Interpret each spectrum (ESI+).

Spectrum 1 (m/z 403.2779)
270.2426: 100 C16H32NO2+ | 403.2735: 26 | 271.2437: 14 | 109.0772: 12
131.9749: 11 | 272.2475: 11 | 179.1119: 11 | 115.0701: 11
239.1471: 11 C10H23O6+ | 113.9651: 10 | 211.9341: 10 | 183.1167: 10 C14H15+
401.2576: 10 | 380.1198: 10 | 172.0321: 10 | 270.1114: 9
165.1358: 9 | 203.1018: 9 C8H15N2O4+ | 231.9835: 9 | 387.2316: 9
127.0748: 9 C7H11O2+ | 189.1072: 9 | 341.1999: 9 | 364.1260: 9
359.1390: 9 | 111.0794: 9 C7H11O+ | 215.1270: 9 C11H19O4+ | 129.0544: 8 C6H9O3+
270.2995: 8 | 343.1436: 8 | 375.1152: 8 | 209.1378: 8 C9H21O5+
213.1151: 8 | 243.1044: 8 | 376.1825: 8 | 160.0512: 8
What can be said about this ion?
Tentative composition C20H39N2O6+. Confidence 0.57. RT 309 s.
Possible structures for C20H38N2O6 [M+H]+ (probability): 0.38 CCCCCCCCCCCC(=O)N(CCO)CCN(CC(=O)O)CC(=O)O | 0.62 not listed

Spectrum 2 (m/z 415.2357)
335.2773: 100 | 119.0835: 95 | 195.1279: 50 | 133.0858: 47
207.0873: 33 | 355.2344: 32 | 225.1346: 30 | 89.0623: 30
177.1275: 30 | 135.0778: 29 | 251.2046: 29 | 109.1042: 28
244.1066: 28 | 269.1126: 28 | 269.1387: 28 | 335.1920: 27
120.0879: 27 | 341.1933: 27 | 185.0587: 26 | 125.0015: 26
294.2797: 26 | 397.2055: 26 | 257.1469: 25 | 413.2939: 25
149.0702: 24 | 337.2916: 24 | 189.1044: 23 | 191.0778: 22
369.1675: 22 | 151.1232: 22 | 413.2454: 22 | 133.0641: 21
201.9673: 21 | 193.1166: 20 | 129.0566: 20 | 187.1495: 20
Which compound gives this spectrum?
Mass differences fit SO3 to 335.2773. Small ions: 151.1232 C9H15N2+. No formula scored well. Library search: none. RT 309 s.

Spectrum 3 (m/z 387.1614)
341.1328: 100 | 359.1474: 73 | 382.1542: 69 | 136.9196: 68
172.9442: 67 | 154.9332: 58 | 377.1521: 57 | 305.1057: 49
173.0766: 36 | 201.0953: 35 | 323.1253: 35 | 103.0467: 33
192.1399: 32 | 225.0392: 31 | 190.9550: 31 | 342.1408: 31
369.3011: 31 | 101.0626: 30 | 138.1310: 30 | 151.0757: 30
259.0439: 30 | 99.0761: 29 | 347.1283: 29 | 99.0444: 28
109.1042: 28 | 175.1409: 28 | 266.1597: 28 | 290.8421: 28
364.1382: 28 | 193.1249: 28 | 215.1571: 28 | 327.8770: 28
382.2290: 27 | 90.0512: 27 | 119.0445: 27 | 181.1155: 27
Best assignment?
Mass differences fit CH3NO to 342.1408. Small ions: 99.0444 C5H7O2+. No formula scored well. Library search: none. RT 310 s.

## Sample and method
Sample origin: Homo sapiens
Instrument: maXis
Sample: extract: ethanol-water (1:1); material: skin swab, palm; method: C18 reverse phase, ESI positive, maXis Impact HD; clinical group: healthy
Project: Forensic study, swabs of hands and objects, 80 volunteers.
